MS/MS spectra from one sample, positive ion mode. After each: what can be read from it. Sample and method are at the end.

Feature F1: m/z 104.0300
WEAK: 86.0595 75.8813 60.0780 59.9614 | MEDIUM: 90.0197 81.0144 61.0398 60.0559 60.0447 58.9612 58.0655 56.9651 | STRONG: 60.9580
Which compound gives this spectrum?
Unassigned. It comes off at 8.7 min. CE 40.

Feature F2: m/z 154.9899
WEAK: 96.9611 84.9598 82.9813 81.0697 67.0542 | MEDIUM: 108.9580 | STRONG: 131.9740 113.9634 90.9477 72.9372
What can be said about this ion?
Reads as inorganic or metal-containing ion. Confidence 0.80. It comes off at 8.7 min. CE 40.

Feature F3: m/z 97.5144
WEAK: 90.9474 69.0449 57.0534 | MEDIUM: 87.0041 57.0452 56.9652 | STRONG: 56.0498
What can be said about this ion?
No annotation. The spectrum may be mixed. It comes off at 8.7 min. CE 40.

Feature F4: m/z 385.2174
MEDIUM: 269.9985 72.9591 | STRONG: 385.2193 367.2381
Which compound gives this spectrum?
Ion formula probably C18H34NaO7+. This ion alone may not settle the call. It comes off at 8.7 min. CE 40.

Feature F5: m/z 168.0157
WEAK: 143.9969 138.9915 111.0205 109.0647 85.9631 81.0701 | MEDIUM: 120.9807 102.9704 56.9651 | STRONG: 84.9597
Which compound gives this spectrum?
Reads as inorganic or metal-containing ion. Confidence 0.80. It comes off at 8.7 min. CE 40.

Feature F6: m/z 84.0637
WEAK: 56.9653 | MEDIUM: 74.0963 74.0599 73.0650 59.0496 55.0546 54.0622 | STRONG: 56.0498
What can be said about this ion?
Ion C4H7N2+, likely [M+H]+ of C4H6N2; structure open. The selected precursor is its M+1 isotope peak. Confidence 0.90. The spectrum may be mixed. It comes off at 8.7 min. CE 40.

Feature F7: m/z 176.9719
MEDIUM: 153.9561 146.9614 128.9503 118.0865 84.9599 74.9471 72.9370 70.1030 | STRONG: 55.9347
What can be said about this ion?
Reads as inorganic or metal-containing ion. Confidence 0.80. It comes off at 8.8 min. CE 40.

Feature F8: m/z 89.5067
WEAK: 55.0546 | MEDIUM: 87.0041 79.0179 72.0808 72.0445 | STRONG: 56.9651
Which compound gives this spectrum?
No annotation. It comes off at 8.8 min. CE 40.

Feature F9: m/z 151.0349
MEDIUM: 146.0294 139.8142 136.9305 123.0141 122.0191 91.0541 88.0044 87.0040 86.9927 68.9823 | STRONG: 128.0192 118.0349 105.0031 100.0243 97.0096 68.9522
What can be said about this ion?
Reads as magnesium adduct ion (MgC5H7N2O2+). Confidence 0.72. It comes off at 8.8 min. CE 40.

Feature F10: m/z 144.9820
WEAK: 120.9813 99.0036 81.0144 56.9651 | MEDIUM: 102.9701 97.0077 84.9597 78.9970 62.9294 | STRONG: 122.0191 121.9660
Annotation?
Reads as inorganic or metal-containing ion. Confidence 0.80. The spectrum may be mixed. It comes off at 8.8 min. CE 40.

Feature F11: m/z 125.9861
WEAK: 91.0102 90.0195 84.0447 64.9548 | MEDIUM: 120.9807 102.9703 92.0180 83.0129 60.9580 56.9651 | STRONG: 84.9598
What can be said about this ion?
Reads as inorganic or metal-containing ion. Confidence 0.80. It comes off at 8.8 min. CE 40.

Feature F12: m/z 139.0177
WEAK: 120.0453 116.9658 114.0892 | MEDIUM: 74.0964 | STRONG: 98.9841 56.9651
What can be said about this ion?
Reads as inorganic or metal-containing ion. Confidence 0.80. It comes off at 8.8 min. CE 40.

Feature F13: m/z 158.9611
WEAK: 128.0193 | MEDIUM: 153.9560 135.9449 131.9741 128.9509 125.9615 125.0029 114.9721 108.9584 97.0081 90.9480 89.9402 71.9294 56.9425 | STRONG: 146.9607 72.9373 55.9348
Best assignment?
Reads as inorganic or metal-containing ion. Confidence 0.80. It comes off at 8.9 min. CE 40.

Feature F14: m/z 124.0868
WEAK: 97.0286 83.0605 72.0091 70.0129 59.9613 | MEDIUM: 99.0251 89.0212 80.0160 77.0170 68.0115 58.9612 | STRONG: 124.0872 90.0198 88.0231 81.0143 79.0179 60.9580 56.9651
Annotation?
Ion formula probably C6H10N3+. A better scan would help confirm this. Some main peaks are unassigned, so the spectrum may be mixed. It comes off at 8.9 min. CE 40.

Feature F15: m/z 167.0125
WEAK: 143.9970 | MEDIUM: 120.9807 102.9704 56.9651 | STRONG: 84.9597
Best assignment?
Reads as inorganic or metal-containing ion. Confidence 0.80. It comes off at 8.9 min. CE 40.

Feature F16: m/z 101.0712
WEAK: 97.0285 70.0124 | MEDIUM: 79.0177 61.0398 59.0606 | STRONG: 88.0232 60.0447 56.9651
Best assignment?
Ion formula probably C4H9N2O+. This ion alone may not settle the call. Some main peaks are unassigned, so the spectrum may be mixed. It comes off at 8.9 min. CE 40.

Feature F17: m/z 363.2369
MEDIUM: 298.1621 242.0810 137.0050 133.0710 109.0648 [C7H9O+] 107.0860 [C8H11+] 97.0649 [C6H9O+] 92.0824 79.0543 [C6H7+] 69.0702 [C5H9+] 55.0546 [C4H7+] 55.0184 [C3H3O+] | STRONG: 291.1949 [C18H27O3+ (loss of H8O4)] 123.0796 [C8H11O+] 95.0491 [C6H7O+] 81.0701 [C6H9+] 67.0543 [C5H7+]
Best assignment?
Ion formula probably C18H35O7+. Confidence 0.62. It comes off at 8.9 min. CE 40.

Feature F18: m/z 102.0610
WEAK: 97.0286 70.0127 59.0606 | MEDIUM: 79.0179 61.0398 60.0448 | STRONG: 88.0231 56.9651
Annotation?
No confident match or formula. The spectrum may be mixed. It comes off at 8.9 min. CE 40.

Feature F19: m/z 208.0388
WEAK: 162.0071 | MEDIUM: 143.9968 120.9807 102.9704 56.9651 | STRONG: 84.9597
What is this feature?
Reads as inorganic or metal-containing ion. Confidence 0.80. It comes off at 9.0 min. CE 40.

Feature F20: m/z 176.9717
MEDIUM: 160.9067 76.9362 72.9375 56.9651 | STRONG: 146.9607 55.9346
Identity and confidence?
Reads as inorganic or metal-containing ion. Confidence 0.80. It comes off at 9.0 min. CE 40.

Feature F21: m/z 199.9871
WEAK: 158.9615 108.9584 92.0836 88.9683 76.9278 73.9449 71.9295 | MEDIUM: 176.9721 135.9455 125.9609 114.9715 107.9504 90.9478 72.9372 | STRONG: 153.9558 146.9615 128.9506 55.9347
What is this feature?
Reads as inorganic or metal-containing ion. Confidence 0.80. It comes off at 9.0 min. CE 40.

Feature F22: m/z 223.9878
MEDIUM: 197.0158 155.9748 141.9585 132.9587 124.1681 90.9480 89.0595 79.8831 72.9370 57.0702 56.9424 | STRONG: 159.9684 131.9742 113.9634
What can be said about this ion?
Reads as inorganic or metal-containing ion. Confidence 0.80. The spectrum may be mixed. It comes off at 9.0 min. CE 40.

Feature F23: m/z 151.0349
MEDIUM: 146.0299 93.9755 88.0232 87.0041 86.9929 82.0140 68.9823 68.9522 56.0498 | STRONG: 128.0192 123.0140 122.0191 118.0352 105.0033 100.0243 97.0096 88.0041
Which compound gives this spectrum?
Reads as magnesium adduct ion (MgC5H7N2O2+). Confidence 0.72. It comes off at 9.0 min. CE 40.

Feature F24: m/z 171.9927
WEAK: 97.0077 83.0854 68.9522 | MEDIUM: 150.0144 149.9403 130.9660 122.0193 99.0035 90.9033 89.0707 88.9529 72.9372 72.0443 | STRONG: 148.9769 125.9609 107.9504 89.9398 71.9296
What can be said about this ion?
Reads as inorganic or metal-containing ion. Confidence 0.80. It comes off at 9.0 min. CE 40.

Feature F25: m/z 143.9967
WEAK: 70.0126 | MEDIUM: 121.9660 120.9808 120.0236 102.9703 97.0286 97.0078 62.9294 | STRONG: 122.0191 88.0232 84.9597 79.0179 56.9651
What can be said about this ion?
Unknown. It comes off at 9.0 min. CE 40.

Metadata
Source: Canis lupus familiaris
MS platform: Thermo Q Exactive Orbitrap
Material: serum
This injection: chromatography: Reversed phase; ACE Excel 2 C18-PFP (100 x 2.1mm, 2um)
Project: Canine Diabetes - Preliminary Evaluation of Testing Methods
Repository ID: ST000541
